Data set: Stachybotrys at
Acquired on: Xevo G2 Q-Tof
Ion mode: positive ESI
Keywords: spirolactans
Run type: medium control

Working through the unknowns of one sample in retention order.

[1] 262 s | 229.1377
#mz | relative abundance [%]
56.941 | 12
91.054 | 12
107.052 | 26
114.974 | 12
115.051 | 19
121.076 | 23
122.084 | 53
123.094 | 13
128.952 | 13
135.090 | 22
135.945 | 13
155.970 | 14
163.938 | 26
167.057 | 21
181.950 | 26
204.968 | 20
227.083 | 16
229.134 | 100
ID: Unknown.

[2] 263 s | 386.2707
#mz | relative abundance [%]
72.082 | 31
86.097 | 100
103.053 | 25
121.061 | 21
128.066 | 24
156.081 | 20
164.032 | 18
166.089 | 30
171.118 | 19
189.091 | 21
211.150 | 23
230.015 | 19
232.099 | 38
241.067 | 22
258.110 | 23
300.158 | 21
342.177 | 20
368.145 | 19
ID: Fragments with one fitting formula: 171.118 C13H15+, 156.081 C11H10N+, 86.097 C5H12N+, 72.082 C4H10N+.

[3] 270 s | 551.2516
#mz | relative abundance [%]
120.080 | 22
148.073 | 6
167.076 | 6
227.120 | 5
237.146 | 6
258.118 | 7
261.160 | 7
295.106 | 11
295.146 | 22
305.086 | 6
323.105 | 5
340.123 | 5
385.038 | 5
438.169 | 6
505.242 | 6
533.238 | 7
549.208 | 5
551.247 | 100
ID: Neutral losses: CH2O2 to 505.242. Fragments with one fitting formula: 120.080 C8H10N+. Ranked ion formulas (unconfirmed): C30H33F2N4O4+ 0.09.

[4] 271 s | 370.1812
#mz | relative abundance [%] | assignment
107.050 | 18 | C7H7O+
120.080 | 9 | C8H10N+
134.069 | 8 | 
136.062 | 10 | 
146.059 | 20 | C9H8NO+
175.110 | 26 | C10H13N3+•
176.115 | 14 | 
186.090 | 24 | C12H12NO+
188.122 | 8 | 
204.112 | 17 | C11H14N3O+
213.102 | 12 | C13H13N2O+
232.111 | 9 | C17H14N+
255.077 | 9 | C14H11N2O3+
295.143 | 14 | C18H19N2O2+
310.155 | 75 | C18H20N3O2+
311.164 | 11 | 
338.150 | 100 | C19H20N3O3+
339.153 | 18 | 
ID: Best ion formula, uncertain: C20H24N3O4+. This scan alone may not settle the call.

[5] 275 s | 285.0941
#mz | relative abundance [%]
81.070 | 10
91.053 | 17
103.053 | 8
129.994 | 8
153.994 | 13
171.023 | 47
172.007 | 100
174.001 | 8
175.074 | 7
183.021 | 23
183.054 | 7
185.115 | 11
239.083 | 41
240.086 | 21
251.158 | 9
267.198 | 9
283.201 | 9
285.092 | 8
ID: Fragments with one fitting formula: 103.053 C8H7+, 81.070 C6H9+.

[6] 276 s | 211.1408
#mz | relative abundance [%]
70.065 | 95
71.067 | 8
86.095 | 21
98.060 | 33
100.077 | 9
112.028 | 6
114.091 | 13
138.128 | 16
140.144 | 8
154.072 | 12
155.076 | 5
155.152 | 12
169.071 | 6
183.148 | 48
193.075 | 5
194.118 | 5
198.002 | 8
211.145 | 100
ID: Fragments with one fitting formula: 138.128 C9H16N+, 86.095 C5H12N+, 70.065 C4H8N+.

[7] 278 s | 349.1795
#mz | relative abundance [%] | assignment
86.097 | 17 | C5H12N+
93.070 | 5 | C7H9+
103.054 | 4 | 
107.050 | 4 | 
120.080 | 100 | C8H10N+
121.085 | 22 | 
130.063 | 5 | 
132.102 | 6 | C6H14NO2+
146.058 | 11 | 
156.102 | 25 | C8H14NO2+
157.103 | 5 | 
166.086 | 58 | C9H12NO2+
188.066 | 4 | 
190.085 | 4 | C11H12NO2+
191.118 | 5 | C11H15N2O+
289.090 | 4 | 
331.104 | 4 | 
347.177 | 9 | 
ID: C18H25N2O5+; most likely C18H24N2O5 as [M+H]+. No structure assigned. Likely class: Carboxylic acids and derivatives.
Possible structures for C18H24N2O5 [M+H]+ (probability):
  CC(C)CC(NC(=O)CC=O)C(=O)NC(Cc1ccccc1)C(=O)O (10%)
  not listed (90%)

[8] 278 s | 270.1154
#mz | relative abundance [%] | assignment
86.096 | 19 | 
96.044 | 24 | C5H6NO+
105.034 | 18 | C7H5O+
115.053 | 25 | C9H7+
120.044 | 21 | C7H6NO+
141.069 | 23 | C11H9+
165.071 | 57 | 
167.073 | 74 | C12H9N+•
168.078 | 22 | 
180.081 | 56 | C13H10N+
182.096 | 100 | C13H12N+
183.099 | 24 | 
210.092 | 93 | C14H12NO+
211.140 | 20 | 
225.102 | 29 | 
242.117 | 96 | C15H16NO2+
243.126 | 24 | 
253.055 | 19 | 
ID: C16H16NO3+; most likely C16H15NO3 as [M+H]+. No structure assigned.

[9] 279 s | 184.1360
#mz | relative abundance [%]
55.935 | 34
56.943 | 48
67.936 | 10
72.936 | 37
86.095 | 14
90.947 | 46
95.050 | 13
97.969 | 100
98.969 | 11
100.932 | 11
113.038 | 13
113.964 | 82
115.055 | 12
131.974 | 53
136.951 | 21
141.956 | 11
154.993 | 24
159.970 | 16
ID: Best ion formula, uncertain: C10H18NO2+. The call may need more than this one scan. Some main peaks are unassigned, so the spectrum may be mixed.

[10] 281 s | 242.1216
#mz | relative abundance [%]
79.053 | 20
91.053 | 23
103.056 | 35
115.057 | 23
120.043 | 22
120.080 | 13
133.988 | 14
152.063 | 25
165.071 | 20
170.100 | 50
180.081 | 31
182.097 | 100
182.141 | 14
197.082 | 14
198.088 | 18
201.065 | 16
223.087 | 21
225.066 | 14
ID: Neutral losses: C2H4O2 to 182.097. Fragments with one fitting formula: 120.080 C8H10N+.

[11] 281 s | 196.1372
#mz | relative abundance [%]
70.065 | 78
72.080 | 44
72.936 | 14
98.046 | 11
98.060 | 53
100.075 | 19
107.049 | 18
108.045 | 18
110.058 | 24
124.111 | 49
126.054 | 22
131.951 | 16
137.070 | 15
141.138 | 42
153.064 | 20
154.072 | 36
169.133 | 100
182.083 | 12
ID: No confident match or formula.

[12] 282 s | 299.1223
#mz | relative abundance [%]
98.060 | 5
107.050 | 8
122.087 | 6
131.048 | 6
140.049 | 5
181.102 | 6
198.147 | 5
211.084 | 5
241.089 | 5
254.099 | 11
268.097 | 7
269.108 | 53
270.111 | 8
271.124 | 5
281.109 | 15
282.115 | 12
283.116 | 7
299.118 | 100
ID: Neutral losses: H2O to 281.109, CH2O to 269.108. Ranked ion formulas (unconfirmed): C17H16FN2O2+ 0.86. The first would be C17H15FN2O2 as [M+H]+. If C17H16FN2O2+: fragment formulas: 281.109 C17H14FN2O+, 271.124 C16H16FN2O+, 269.108 C16H14FN2O+, 131.048 C9H7O+, 98.060 C5H8NO+.

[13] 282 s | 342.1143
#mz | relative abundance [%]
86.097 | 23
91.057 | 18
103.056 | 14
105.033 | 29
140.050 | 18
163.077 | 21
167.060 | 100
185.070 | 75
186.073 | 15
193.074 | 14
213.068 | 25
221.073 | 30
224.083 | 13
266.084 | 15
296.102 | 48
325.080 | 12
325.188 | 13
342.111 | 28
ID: Neutral losses: C5H7NO3 to 213.068. Fragments with one fitting formula: 86.097 C5H12N+.

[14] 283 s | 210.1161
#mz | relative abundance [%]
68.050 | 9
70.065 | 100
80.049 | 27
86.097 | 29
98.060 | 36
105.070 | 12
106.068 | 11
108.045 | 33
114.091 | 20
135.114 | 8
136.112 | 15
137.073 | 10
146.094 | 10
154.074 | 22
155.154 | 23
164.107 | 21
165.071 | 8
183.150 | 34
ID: Fragments with one fitting formula: 86.097 C5H12N+.

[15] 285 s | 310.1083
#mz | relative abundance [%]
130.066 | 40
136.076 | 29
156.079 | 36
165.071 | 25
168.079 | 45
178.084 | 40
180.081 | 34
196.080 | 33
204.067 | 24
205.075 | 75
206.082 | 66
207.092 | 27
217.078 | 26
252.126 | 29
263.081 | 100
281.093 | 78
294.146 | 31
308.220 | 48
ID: Fragments with one fitting formula: 136.076 C8H10NO+.

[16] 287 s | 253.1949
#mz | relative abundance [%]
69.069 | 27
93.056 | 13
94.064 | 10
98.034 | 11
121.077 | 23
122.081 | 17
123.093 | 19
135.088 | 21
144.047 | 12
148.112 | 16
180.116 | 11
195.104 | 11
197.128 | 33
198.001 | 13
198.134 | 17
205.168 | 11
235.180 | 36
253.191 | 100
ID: Fragments with one fitting formula: 69.069 C5H9+. Ranked ion formulas (unconfirmed): C14H25N2O2+ 0.10.

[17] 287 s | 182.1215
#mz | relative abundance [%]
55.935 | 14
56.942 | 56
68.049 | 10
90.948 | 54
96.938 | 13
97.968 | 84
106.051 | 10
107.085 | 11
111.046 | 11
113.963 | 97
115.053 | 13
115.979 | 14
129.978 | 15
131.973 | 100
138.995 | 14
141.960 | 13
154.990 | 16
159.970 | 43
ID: Not annotated.

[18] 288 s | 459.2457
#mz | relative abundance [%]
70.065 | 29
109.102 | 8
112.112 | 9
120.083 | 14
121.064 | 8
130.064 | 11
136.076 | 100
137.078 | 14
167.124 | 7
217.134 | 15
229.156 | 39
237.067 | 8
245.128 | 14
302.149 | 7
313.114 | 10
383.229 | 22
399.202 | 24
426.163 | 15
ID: Fragments with one fitting formula: 112.112 C7H14N+, 109.102 C8H13+, 70.065 C4H8N+.

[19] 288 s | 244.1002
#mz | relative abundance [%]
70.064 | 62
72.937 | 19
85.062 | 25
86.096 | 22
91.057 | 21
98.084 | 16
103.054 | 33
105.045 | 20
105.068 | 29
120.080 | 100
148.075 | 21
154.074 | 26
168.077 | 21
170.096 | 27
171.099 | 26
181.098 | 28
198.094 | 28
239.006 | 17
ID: Best ion formula, uncertain: C14H14NO3+. This scan alone may not settle the call. Some main peaks are unassigned, so the spectrum may be mixed.

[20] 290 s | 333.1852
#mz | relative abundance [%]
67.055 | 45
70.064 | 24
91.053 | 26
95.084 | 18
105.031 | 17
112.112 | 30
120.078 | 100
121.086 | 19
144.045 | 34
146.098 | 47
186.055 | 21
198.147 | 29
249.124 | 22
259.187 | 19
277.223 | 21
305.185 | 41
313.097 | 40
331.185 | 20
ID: Fragments with one fitting formula: 121.086 C5H13O3+, 112.112 C7H14N+, 70.064 C4H8N+, 67.055 C5H7+.

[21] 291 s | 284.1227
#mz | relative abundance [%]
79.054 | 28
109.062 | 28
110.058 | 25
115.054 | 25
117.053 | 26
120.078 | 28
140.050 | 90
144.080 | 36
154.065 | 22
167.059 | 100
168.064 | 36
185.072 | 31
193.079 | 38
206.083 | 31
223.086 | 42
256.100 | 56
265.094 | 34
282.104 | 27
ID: Best ion formula, uncertain: C19H14N3+. This scan alone may not settle the call.

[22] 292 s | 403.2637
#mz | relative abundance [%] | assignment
105.070 | 2 | 
120.081 | 2 | 
135.051 | 2 | 
136.062 | 4 | 
149.071 | 5 | C8H9N2O+
177.065 | 56 | C9H9N2O2+
178.051 | 8 | 
178.073 | 13 | C9H10N2O2+•
179.076 | 3 | 
189.066 | 15 | C10H9N2O2+
190.068 | 3 | 
203.081 | 21 | C11H11N2O2+
204.082 | 3 | 
215.120 | 6 | 
217.097 | 11 | C12H13N2O2+
227.118 | 2 | 
385.245 | 4 | C23H33N2O3+
403.259 | 100 | C23H35N2O4+ (precursor)
ID: C23H35N2O4+; most likely C23H34N2O4 as [M+H]+. No structure assigned.

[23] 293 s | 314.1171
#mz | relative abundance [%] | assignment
86.097 | 21 | 
120.081 | 6 | C8H10N+
132.103 | 7 | 
140.049 | 41 | C10H6N+
144.045 | 6 | C9H6NO+
155.061 | 8 | C10H7N2+
167.060 | 100 | C11H7N2+
168.065 | 13 | 
185.071 | 66 | C11H9N2O+
186.073 | 11 | 
198.151 | 12 | 
213.068 | 27 | 
214.070 | 6 | 
250.102 | 6 | 
267.075 | 12 | C15H11N2O3+
268.107 | 44 | C15H14N3O2+
296.102 | 17 | C16H14N3O3+
314.114 | 33 | C16H16N3O4+ (precursor)
ID: Tentatively CC(O)C(NC(=O)c1cc2c(cn1)[nH]c1ccccc12)C(=O)O (C16H15N3O4, [M+H]+).
Possible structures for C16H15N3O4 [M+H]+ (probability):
  CC(O)C(NC(=O)c1cc2c(cn1)[nH]c1ccccc12)C(=O)O (56%)
  CC(O)C(NC(=O)c1nccc2c1[nH]c1ccccc12)C(=O)O (in silico) (4%)
  not listed (40%)

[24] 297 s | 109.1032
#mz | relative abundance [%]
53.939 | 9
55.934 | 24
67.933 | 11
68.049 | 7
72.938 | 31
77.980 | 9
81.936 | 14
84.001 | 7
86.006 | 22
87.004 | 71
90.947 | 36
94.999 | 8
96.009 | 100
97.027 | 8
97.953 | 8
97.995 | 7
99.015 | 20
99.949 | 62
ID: No annotation.

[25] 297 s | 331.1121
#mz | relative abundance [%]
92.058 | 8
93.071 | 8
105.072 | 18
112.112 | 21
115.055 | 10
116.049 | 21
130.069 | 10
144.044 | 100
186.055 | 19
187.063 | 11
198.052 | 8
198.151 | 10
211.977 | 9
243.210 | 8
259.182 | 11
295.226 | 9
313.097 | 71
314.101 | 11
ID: Neutral losses: H2O to 313.097. Fragments with one fitting formula: 116.049 C8H6N+, 115.055 C9H7+, 112.112 C7H14N+. Ranked ion formulas (unconfirmed): C17H16FN2O4+ 0.16.
